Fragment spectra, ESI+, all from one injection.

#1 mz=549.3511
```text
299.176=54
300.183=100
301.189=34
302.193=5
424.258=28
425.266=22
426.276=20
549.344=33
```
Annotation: Ion C32H45N4O4+, likely [M+H]+ of C32H44N4O4; structure open. Class: Tetrapyrroles and derivatives. This scan alone may not settle the call. tR 4.6 min.
Annotated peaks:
425.266 = C27H37O4+
549.344 = C32H45N4O4+ (precursor)

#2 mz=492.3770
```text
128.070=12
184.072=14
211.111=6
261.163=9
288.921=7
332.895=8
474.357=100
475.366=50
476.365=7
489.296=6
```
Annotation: Ion C29H50NO5+, likely [M+H]+ of C29H49NO5; structure open. Class: Steroids and steroid derivatives. tR 4.0 min.
Annotated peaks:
128.070 = C6H10NO2+
211.111 = C15H15O+
261.163 = C20H21+
474.357 = C29H48NO4+

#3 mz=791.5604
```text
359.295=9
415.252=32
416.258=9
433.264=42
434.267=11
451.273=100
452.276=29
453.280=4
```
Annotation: Ion formula C48H80KO6+; adduct and structure open. Another ion of the same compound would help confirm this. Much of the strong signal is not assigned to this ion. tR 6.9 min.

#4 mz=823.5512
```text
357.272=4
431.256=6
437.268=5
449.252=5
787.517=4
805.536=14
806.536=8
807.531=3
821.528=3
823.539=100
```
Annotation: Ion formula probably C48H80KO8+. Another ion of the same compound would help confirm this. tR 5.6 min.
Annotated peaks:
787.517 = C48H76KO6+
805.536 = C48H78KO7+
823.539 = C48H80KO8+ (precursor)

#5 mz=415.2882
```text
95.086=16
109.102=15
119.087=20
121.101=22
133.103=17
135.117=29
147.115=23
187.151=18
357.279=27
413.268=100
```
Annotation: Ion formula probably C24H40NaO4+. This scan alone may not settle the call. tR 5.6 min.
Annotated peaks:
95.086 = C7H11+
109.102 = C8H13+
121.101 = C9H13+
135.117 = C10H15+
357.279 = C24H37O2+

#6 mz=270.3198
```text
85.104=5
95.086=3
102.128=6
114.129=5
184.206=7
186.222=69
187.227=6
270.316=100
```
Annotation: Ion formula probably C18H40N+. This scan alone may not settle the call. tR 6.1 min.
Annotated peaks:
102.128 = C6H16N+
114.129 = C7H16N+
184.206 = C12H26N+
186.222 = C12H28N+
270.316 = C18H40N+ (precursor)

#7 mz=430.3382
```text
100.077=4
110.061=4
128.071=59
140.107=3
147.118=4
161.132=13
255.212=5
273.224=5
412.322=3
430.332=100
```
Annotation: Ion C27H44NO3+, likely [M+H]+ of C27H43NO3; structure open. Class: Steroids and steroid derivatives. tR 4.2 min.
Annotated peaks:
100.077 = C5H10NO+
110.061 = C6H8NO+
128.071 = C6H10NO2+
140.107 = C8H14NO+
147.118 = C11H15+
161.132 = C12H17+
255.212 = C19H27+
412.322 = C27H42NO2+
430.332 = C27H44NO3+ (precursor)

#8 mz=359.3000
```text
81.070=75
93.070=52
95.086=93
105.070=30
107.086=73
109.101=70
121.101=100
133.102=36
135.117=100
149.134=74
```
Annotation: Tentatively Lithocholic acid, CC(CCC(=O)O)C1CCC2C3CCC4CC(O)CCC4(C)C3CCC12C (C24H40O3, [M+H-H2O]+). Class: Steroids and steroid derivatives. tR 6.9 min.
Structure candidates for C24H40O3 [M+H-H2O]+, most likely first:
Lithocholic acid, CC(CCC(=O)O)C1CCC2C3CCC4CC(O)CCC4(C)C3CCC12C, p=0.59
CC(CCC(=O)O)C1CCC2C3CCC4CCCC(O)C4(C)C3CCC12C, p=0.04
7alpha-Hydroxy-5beta-cholan-24-oic Acid, CC(CCC(=O)O)C1CCC2C3C(O)CC4CCCCC4(C)C3CCC12C, p=0.03
not listed, p=0.34
Annotated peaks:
81.070 = C6H9+
93.070 = C7H9+
95.086 = C7H11+
105.070 = C8H9+
107.086 = C8H11+
109.101 = C8H13+
121.101 = C9H13+
133.102 = C10H13+
135.117 = C10H15+

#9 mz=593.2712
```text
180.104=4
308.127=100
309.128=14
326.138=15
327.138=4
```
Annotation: Ion formula C34H38N2NaO6+; adduct and structure open. This scan alone may not settle the call. tR 5.5 min.

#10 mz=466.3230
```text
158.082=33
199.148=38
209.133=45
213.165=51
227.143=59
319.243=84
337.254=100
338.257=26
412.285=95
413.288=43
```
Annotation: [M+H]+ of C26H43NO6, probably glycocholic acid, CC(CCC(=O)NCC(=O)O)C1CCC2C3C(O)CC4CC(O)CCC4(C)C3CC(O)C12C. Class: Steroids and steroid derivatives. tR 4.8 min.
Structure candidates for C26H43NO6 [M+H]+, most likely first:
glycocholic acid, CC(CCC(=O)NCC(=O)O)C1CCC2C3C(O)CC4CC(O)CCC4(C)C3CC(O)C12C, p=0.87
not listed, p=0.13
Annotated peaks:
158.082 = C7H12NO3+ (piece *C(C)CCC(=O)NCC(=O)O)
199.148 = C15H19+
209.133 = C16H17+
213.165 = C16H21+
227.143 = C16H19O+
412.285 = C26H38NO3+

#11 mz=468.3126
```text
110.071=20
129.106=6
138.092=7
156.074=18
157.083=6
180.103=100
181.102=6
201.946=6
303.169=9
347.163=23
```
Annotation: Ion formula C24H42N3O6+; adduct and structure open. This scan alone may not settle the call. tR 4.1 min.
Structure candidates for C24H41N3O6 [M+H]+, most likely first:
O=C(O)CCCCCCCCCCCCCCCC(O)C(=O)NC(Cc1cnc[nH]1)C(=O)O (in silico), p=0.08
CCCCCCCCC1OOC(CCCCCCCC(=O)NC(Cc2cnc[nH]2)C(=O)O)O1 (in silico), p=0.04
not listed, p=0.88
Annotated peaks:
110.071 = C5H8N3+
138.092 = C8H12NO+
180.103 = C10H14NO2+
181.102 = C14H13+

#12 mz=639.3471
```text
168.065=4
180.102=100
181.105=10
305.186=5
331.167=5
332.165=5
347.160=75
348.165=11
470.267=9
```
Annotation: Ion formula probably C34H47N4O8+. This scan alone may not settle the call. tR 4.7 min.
Annotated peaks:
168.065 = C8H10NO3+
180.102 = C10H14NO2+
332.165 = C22H22NO2+

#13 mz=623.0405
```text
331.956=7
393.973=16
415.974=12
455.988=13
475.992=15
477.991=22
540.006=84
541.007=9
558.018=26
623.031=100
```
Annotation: Reads as inorganic or metal-containing ion. This scan alone may not settle the call. tR 4.9 min.

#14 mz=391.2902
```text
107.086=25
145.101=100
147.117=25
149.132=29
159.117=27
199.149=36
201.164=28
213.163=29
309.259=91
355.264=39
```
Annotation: Ion C24H39O4+, likely [M+H]+ of C24H38O4; structure open. Class: Steroids and steroid derivatives. This scan alone may not settle the call. tR 5.7 min.
Structure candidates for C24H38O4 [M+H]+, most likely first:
Apocholic acid, CC(CCC(=O)O)C1CCC2=C3CCC4CC(O)CCC4(C)C3CC(O)C21C, p=0.30
CC(CCC(=O)O)C1CCC2C3CCC4CCCCC4(C)C3C(=O)C(O)C12C, p=0.06
3beta-Hydroxy-11-oxo-5beta-cholan-24-oic Acid, CC(CCC(=O)O)C1CCC2C3CCC4CC(O)CCC4(C)C3C(=O)CC12C, p=0.05
3a,7k-chenodeoxy-cholic-acid, CC(CCC(=O)O)C1CCC2C3C(=O)CC4CC(O)CCC4(C)C3CCC12C, p=0.03
not listed, p=0.56
Annotated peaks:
107.086 = C8H11+
145.101 = C11H13+
147.117 = C11H15+
149.132 = C11H17+
159.117 = C12H15+
199.149 = C15H19+
201.164 = C15H21+
213.163 = C16H21+
309.259 = C23H33+
355.264 = C24H35O2+

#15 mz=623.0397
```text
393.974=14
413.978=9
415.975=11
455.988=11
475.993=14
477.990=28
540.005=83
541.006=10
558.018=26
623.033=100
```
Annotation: Reads as inorganic or metal-containing ion. This scan alone may not settle the call. tR 3.8 min.

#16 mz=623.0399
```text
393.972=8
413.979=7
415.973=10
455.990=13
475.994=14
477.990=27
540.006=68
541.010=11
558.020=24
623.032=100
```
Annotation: Reads as inorganic or metal-containing ion. This scan alone may not settle the call. tR 4.4 min.

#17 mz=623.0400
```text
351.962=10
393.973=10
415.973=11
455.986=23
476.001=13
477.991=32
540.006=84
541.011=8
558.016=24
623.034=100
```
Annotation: Reads as inorganic or metal-containing ion. This scan alone may not settle the call. tR 7.0 min.

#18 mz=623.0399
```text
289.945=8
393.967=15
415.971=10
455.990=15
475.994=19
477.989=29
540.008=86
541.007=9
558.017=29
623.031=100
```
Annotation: Reads as inorganic or metal-containing ion. This scan alone may not settle the call. tR 6.4 min.

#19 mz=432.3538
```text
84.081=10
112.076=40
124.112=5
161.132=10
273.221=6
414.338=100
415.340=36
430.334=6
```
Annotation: Tentatively CC1CNC2C(C)C3C(CC4C5CCC6CC(O)CCC6(C)C5CCC43C)OC2(O)C1 or a related isomer (C27H45NO3, [M+H]+). Class: Steroids and steroid derivatives. tR 4.5 min.
Structure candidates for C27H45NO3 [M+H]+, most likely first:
CC1CNC2C(C)C3C(CC4C5CCC6CC(O)CCC6(C)C5CCC43C)OC2(O)C1, p=0.35
CC1CNC2(CC1O)OC1CC3C4CCC5CC(O)CCC5(C)C4CCC3(C)C1C2C, p=0.06
Peimine, CC1CCC2N(C1)CC1C3CC4C(CC(O)C5CC(O)CCC54C)C3CCC1C2(C)O, p=0.03
not listed, p=0.56
Annotated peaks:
84.081 = C5H10N+
112.076 = C6H10NO+
124.112 = C8H14N+
161.132 = C12H17+
273.221 = C19H29O+
414.338 = C27H44NO2+

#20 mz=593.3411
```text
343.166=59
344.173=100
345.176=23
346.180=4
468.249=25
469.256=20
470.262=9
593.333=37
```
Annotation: Ion C33H45N4O6+, likely [M+H]+ of C33H44N4O6; structure open. Class: Tetrapyrroles and derivatives. tR 4.1 min.
Structure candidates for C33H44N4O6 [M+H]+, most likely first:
CCC1=C(C)C(=O)NC1CC1=NC(=Cc2[nH]c(CC3NC(=O)C(CC)C3C)c(C)c2CCC(=O)O)C(CCC(=O)O)=C1C (in silico), p=0.12
CCC=C(C)C(Cc1[nH]c(C=C2N=C(CC3NC(=O)C(C)=C3CC)C(C)=C2CCC(=O)O)c(CCC(=O)O)c1C)NC=O, p=0.04
not listed, p=0.84
Annotated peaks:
344.173 = C22H22N3O+
469.256 = C28H37O6+
593.333 = C33H45N4O6+ (precursor)

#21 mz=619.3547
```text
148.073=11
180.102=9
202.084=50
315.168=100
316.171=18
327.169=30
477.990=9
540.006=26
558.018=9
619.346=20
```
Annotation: [M+Na]+ of C33H48N4O6, probably Stercobilinogen, CCC1C(=O)NC(Cc2[nH]c(Cc3[nH]c(CC4NC(=O)C(C)C4CC)c(C)c3CCC(=O)O)c(CCC(=O)O)c2C)C1C. tR 5.4 min.
Structure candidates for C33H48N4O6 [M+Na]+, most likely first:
Stercobilinogen, CCC1C(=O)NC(Cc2[nH]c(Cc3[nH]c(CC4NC(=O)C(C)C4CC)c(C)c3CCC(=O)O)c(CCC(=O)O)c2C)C1C, p=0.71
not listed, p=0.29
Annotated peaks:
180.102 = C10H14NO2+
619.346 = C33H48N4NaO6+ (precursor)

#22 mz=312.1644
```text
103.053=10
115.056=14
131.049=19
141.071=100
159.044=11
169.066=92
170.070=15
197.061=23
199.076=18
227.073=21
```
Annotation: Ion formula probably C16H26NO3S+. tR 6.1 min.
Annotated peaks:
103.053 = C8H7+
115.056 = C6H11S+
131.049 = C9H7O+
159.044 = C10H7O2+
197.061 = C10H13O2S+
199.076 = C10H15O2S+
227.073 = C11H15O3S+

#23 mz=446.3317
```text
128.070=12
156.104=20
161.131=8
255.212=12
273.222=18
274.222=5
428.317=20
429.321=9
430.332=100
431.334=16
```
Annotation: Ion formula C27H44NO4+; adduct and structure open. tR 4.4 min.

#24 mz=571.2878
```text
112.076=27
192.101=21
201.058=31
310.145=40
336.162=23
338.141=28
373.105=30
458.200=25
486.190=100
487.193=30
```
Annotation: Tentatively O=C(C1C=CC(c2ccc3c(c2)OCO3)C(C=Cc2ccc3c(c2)OCO3)C1C(=O)N1CCCCC1)N1CCCCC1 or a related isomer (C34H38N2O6, [M+H]+). Class: Benzodioxoles. tR 6.7 min.
Structure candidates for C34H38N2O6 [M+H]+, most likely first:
O=C(C1C=CC(c2ccc3c(c2)OCO3)C(C=Cc2ccc3c(c2)OCO3)C1C(=O)N1CCCCC1)N1CCCCC1, p=0.29
O=C(C1C=CC(c2ccc3c(c2)OCO3)C(C(=O)N2CCCCC2)C1C=Cc1ccc2c(c1)OCO2)N1CCCCC1, p=0.13
Pipercyclobutanamide A(rel), O=C(C=CC1C(C=Cc2ccc3c(c2)OCO3)C(C(=O)N2CCCCC2)C1c1ccc2c(c1)OCO2)N1CCCCC1, p=0.05
O=C(C=CC1C(c2ccc3c(c2)OCO3)C=CC(C(=O)N2CCCCC2)C1c1ccc2c(c1)OCO2)N1CCCCC1, p=0.05
O=C(C1C(C=Cc2ccc3c(c2)OCO3)C(C=Cc2ccc3c(c2)OCO3)C1C(=O)N1CCCCC1)N1CCCCC1, p=0.03
not listed, p=0.45
Annotated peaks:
112.076 = C6H10NO+
192.101 = C11H14NO2+
373.105 = C23H17O5+
486.190 = C29H28NO6+

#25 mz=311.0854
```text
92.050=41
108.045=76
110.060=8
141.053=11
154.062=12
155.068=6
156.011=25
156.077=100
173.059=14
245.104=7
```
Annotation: Tentatively Sulfadimethoxine, COc1cc(NS(=O)(=O)c2ccc(N)cc2)nc(OC)n1 (C12H14N4O4S, [M+H]+). This scan alone may not settle the call. tR 3.9 min.
Structure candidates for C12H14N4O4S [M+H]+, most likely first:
Sulfadimethoxine, COc1cc(NS(=O)(=O)c2ccc(N)cc2)nc(OC)n1, p=0.61
Sulfadoxine, COc1ncnc(NS(=O)(=O)c2ccc(N)cc2)c1OC, p=0.06
sulphamoprine, COc1cc(OC)nc(NS(=O)(=O)c2ccc(N)cc2)n1, p=0.05
not listed, p=0.28
Annotated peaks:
92.050 = C6H6N+
108.045 = C6H6NO+
110.060 = C6H8NO+
141.053 = C7H9O3+
155.068 = C8H11O3+
156.011 = C6H6NO2S+
156.077 = C6H10N3O2+
245.104 = C12H13N4O2+

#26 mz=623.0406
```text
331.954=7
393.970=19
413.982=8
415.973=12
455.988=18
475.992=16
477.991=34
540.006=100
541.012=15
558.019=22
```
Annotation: Reads as inorganic or metal-containing ion. This scan alone may not settle the call. tR 5.9 min.

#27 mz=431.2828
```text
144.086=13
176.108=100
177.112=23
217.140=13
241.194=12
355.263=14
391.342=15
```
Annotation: Ion formula probably C24H40NaO5+. This scan alone may not settle the call. tR 5.2 min.

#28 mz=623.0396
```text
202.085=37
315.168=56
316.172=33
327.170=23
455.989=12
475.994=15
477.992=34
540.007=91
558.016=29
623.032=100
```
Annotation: Reads as inorganic or metal-containing ion. This scan alone may not settle the call. tR 5.4 min.

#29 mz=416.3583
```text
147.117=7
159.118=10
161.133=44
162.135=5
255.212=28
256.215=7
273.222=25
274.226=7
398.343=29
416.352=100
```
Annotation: [M+H]+ of C27H45NO2, probably Tomatidine, CC1CCC2(NC1)OC1CC3C4CCC5CC(O)CCC5(C)C4CCC3(C)C1C2C. Class: Steroids and steroid derivatives. tR 5.0 min.
Structure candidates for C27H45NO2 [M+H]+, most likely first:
Tomatidine, CC1CCC2(NC1)OC1CC3C4CCC5CC(O)CCC5(C)C4CCC3(C)C1C2C, p=0.88
not listed, p=0.12
Annotated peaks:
147.117 = C11H15+
159.118 = C12H15+
161.133 = C12H17+
255.212 = C19H27+
273.222 = C19H29O+
398.343 = C27H44NO+
416.352 = C27H46NO2+ (precursor)

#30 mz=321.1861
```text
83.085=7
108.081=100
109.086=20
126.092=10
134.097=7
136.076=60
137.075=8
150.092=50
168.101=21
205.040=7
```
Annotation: Ion formula probably C17H25N2O4+. This scan alone may not settle the call. tR 4.0 min.
Annotated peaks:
83.085 = C6H11+
108.081 = C7H10N+
126.092 = C7H12NO+
134.097 = C9H12N+
136.076 = C8H10NO+
150.092 = C9H12NO+
168.101 = C9H14NO2+

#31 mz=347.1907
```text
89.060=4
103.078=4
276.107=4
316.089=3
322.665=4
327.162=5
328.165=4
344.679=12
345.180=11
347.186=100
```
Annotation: Ion formula probably C20H27O5+. This scan alone may not settle the call. tR 3.7 min.

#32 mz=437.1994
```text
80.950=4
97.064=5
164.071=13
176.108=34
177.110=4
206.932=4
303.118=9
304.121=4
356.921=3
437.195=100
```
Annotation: Ion formula probably C24H30NaO6+. This scan alone may not settle the call. tR 5.8 min.

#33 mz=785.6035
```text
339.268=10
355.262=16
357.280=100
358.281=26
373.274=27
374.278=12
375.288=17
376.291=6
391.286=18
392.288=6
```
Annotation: Ion formula probably C48H81O8+. This scan alone may not settle the call. tR 5.6 min.
Structure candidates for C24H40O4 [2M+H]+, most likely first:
Deoxycholic acid, CC(CCC(=O)O)C1CCC2C3CCC4CC(O)CCC4(C)C3CC(O)C12C, p=0.30
ChenoDeoxyCholic acid, CC(CCC(=O)O)C1CCC2C3C(O)CC4CC(O)CCC4(C)C3CCC12C, p=0.09
Hyodeoxycholic acid, CC(CCC(=O)O)C1CCC2C3CC(O)C4CC(O)CCC4(C)C3CCC12C, p=0.04
CC(CCC(=O)O)C1CCC2C3CCC4CC(O)CCC4(C)C3C(O)CC12C, p=0.03
not listed, p=0.54
Annotated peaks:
339.268 = C24H35O+
355.262 = C24H35O2+
357.280 = C24H37O2+
373.274 = C24H37O3+
375.288 = C24H39O3+
391.286 = C24H39O4+

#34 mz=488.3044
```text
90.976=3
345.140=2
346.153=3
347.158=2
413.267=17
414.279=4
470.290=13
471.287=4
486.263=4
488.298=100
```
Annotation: Tentatively glycocholic acid, CC(CCC(=O)NCC(=O)O)C1CCC2C3C(O)CC4CC(O)CCC4(C)C3CC(O)C12C (C26H43NO6, [M+Na]+). Class: Steroids and steroid derivatives. This scan alone may not settle the call. tR 4.8 min.
Structure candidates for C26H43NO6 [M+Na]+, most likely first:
glycocholic acid, CC(CCC(=O)NCC(=O)O)C1CCC2C3C(O)CC4CC(O)CCC4(C)C3CC(O)C12C, p=0.58
CC(CCC(=O)NCC(=O)O)C1CCC2C3(O)CCC4CC(O)CCC4(C)C3CC(O)C12C, p=0.03
not listed, p=0.39
Annotated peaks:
470.290 = C26H41NNaO5+
488.298 = C26H43NNaO6+ (precursor)

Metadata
Organism: Homo sapiens
Acquired on: maXis
Study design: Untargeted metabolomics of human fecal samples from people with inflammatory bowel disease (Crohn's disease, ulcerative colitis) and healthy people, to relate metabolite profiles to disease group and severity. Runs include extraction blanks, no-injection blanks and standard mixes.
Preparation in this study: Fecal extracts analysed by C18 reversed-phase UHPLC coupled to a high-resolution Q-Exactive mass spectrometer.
Material: feces
Clinical group: healthy
Project: IBD Severity Part 2 Human Samples
Tags: Human, IBD, Fecal, Serum
